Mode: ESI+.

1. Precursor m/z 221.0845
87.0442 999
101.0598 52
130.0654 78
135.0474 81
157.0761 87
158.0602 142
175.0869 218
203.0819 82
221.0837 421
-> Ion C9H17O4S+, likely [M+H]+ of C9H16O4S; structure open. This scan alone may not settle the call. (p = 0.72). RT 1.0 min.
Fragment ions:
- m/z 87.0442 C4H7O2+
- m/z 101.0598 C5H9O2+
- m/z 135.0474 C5H11O2S+ loss of C4H6O2
- m/z 221.0837 C9H17O4S+ (precursor)

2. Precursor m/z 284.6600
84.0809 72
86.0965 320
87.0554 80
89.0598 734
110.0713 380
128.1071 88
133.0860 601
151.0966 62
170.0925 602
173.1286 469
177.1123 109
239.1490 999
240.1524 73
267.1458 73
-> Low-mass fragments fit 84.0809 C5H10N+. RT 2.4 min.

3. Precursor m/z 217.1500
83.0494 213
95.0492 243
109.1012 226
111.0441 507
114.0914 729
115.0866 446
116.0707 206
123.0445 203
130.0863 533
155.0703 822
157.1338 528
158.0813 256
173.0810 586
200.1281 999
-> No annotation. RT 1.3 min.

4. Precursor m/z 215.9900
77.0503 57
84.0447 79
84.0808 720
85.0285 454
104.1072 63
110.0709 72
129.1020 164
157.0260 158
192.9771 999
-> No confident match or formula. RT 0.6 min.

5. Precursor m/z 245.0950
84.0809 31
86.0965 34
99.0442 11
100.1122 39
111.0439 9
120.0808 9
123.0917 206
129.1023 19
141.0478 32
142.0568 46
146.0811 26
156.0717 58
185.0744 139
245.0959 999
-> Tentative composition C10H17N2O3S+. (p = 0.61). RT 2.0 min.
Fragment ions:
- m/z 84.0809 C5H10N+
- m/z 86.0965 C5H12N+
- m/z 99.0442 C5H7O2+
- m/z 100.1122 C6H14N+
- m/z 111.0439 C6H7O2+
- m/z 120.0808 C8H10N+
- m/z 123.0917 C7H11N2+
- m/z 129.1023 C6H13N2O+
- m/z 141.0478 C6H9N2S+
- m/z 146.0811 C6H12NO3+ loss of C4H5NS
- m/z 185.0744 C8H13N2OS+ loss of C2H4O2
- m/z 245.0959 C10H17N2O3S+ (precursor)

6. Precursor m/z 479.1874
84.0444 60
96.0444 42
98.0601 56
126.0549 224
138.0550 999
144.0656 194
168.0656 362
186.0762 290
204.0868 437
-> [M+H-H2O]+ of C19H32N2O13; probably (NAG)(NAM)-None, CC(=O)NC1C(OC2C(CO)OC(O)C(NC(C)=O)C2OC(C)C(=O)O)OC(CO)C(O)C1O or a near isomer. Class: Organooxygen compounds. (p = 0.82). RT 1.5 min.
Fragment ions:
- m/z 84.0444 C4H6NO+
- m/z 96.0444 C5H6NO+
- m/z 98.0601 C5H8NO+
- m/z 126.0549 C6H8NO2+
- m/z 138.0550 C7H8NO2+
- m/z 144.0656 C6H10NO3+
- m/z 168.0656 C8H10NO3+
- m/z 186.0762 C8H12NO4+
- m/z 204.0868 C8H14NO5+
Possible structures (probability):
- (NAG)(NAM)-None, CC(=O)NC1C(OC2C(CO)OC(O)C(NC(C)=O)C2OC(C)C(=O)O)OC(CO)C(O)C1O as [M+H-H2O]+ 48%
- (NAG)(anNAM)-None, CC(=O)NC1C(OC2C3COC(O3)C(NC(C)=O)C2OC(C)C(=O)O)OC(CO)C(O)C1O as [M+H]+ 7%
- beta-MurNAc-(1->4)-GlcpNAc, CC(=O)NC1C(O)OC(CO)C(OC2OC(CO)C(O)C(OC(C)C(=O)O)C2NC(C)=O)C1O as [M+H-H2O]+ 7%
- CC(=O)NC1C(OC(=O)C(C)OC2C(O)C(CO)OC(O)C2NC(C)=O)OC(CO)C(O)C1O as [M+H-H2O]+ 3%
- something else 35%

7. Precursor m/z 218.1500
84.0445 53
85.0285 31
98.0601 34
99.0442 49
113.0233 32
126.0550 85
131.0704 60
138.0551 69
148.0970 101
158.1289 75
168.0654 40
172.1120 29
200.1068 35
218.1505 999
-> Precursor loses C2H4O2 to 158.1289. Low-mass fragments fit 158.1289 C7H16N3O+, 148.0970 C6H14NO3+, 131.0704 C6H11O3+, 99.0442 C5H7O2+, 98.0601 C5H8NO+, 85.0285 C4H5O2+, 84.0445 C4H6NO+. Often a marker: 84.0445 (glutamate or glutamine fragment); isomers are possible. Tentative formulas, best first: C9H20N3O3+ 0.28. RT 1.2 min.

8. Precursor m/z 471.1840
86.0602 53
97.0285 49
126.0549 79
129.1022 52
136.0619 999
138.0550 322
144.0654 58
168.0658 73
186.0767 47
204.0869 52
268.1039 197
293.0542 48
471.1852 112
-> Precursor loses C8H13NO5 to 268.1039. Low-mass fragments fit 168.0658 C8H10NO3+, 144.0654 C6H10NO3+, 138.0550 C7H8NO2+, 136.0619 C5H6N5+, 129.1022 C6H13N2O+, 126.0549 C6H8NO2+, 86.0602 C4H8NO+. Often a marker: 136.0619 (protonated adenine); isomers are possible. RT 0.9 min.

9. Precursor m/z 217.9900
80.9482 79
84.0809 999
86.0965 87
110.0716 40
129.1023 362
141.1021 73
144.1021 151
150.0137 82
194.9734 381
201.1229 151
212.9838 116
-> Reads as inorganic or metal-containing ion. This scan alone may not settle the call. (p = 0.72). RT 0.6 min.

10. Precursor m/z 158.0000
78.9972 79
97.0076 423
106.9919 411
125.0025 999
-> Tentative formulas, best first: C5H5NO3P+ 0.08. RT 0.5 min.

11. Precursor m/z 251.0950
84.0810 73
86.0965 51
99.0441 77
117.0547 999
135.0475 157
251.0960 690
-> Low-mass fragments fit 117.0547 C5H9O3+, 99.0441 C5H7O2+, 86.0965 C5H12N+, 84.0810 C5H10N+. Tentative formulas, best first: C10H19O5S+ 0.14. RT 1.1 min.

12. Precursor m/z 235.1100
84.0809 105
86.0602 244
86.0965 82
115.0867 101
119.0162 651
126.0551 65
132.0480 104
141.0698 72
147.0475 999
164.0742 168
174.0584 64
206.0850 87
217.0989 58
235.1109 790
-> Ion C9H19N2O3S+, likely [M+H]+ of C9H18N2O3S; structure open. (p = 0.81). RT 2.2 min.
Fragment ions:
- m/z 84.0809 C5H10N+
- m/z 86.0602 C4H8NO+
- m/z 86.0965 C5H12N+
- m/z 115.0867 C5H11N2O+
- m/z 119.0162 C4H7O2S+
- m/z 126.0551 C6H8NO2+
- m/z 132.0480 C5H10NOS+
- m/z 147.0475 C6H11O2S+ loss of C3H8N2O
- m/z 164.0742 C6H14NO2S+ loss of C3H5NO
- m/z 174.0584 C7H12NO2S+ loss of C2H7NO
- m/z 206.0850 C8H16NO3S+ loss of CH3N
- m/z 235.1109 C9H19N2O3S+ (precursor)

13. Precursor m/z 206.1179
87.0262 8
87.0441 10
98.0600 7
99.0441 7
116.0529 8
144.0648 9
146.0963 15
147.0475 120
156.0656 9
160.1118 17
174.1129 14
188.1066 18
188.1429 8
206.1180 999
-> Tentative composition C12H16NO2+. The call may need more than this one scan. RT 0.7 min.

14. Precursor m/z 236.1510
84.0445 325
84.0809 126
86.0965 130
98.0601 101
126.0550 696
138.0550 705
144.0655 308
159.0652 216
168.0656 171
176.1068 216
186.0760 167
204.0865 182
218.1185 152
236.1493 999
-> Low-mass fragments fit 86.0965 C5H12N+, 84.0809 C5H10N+. Often a marker: 86.0965 (leucine or isoleucine immonium), 84.0809 (lysine or pipecolate immonium); isomers are possible. RT 0.6 min.

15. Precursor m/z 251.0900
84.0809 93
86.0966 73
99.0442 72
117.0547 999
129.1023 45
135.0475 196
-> Low-mass fragments fit 117.0547 C5H9O3+, 99.0442 C5H7O2+, 86.0966 C5H12N+, 84.0809 C5H10N+. Tentative formulas, best first: C7H16N4O4P+ 0.21. RT 1.2 min.

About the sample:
Source given for the study: environmental samples
Instrument: Q Exactive
Extract: solid-phase extraction (PPL)
Material: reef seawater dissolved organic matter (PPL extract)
Setting: coral reef, Moorea
Dataset: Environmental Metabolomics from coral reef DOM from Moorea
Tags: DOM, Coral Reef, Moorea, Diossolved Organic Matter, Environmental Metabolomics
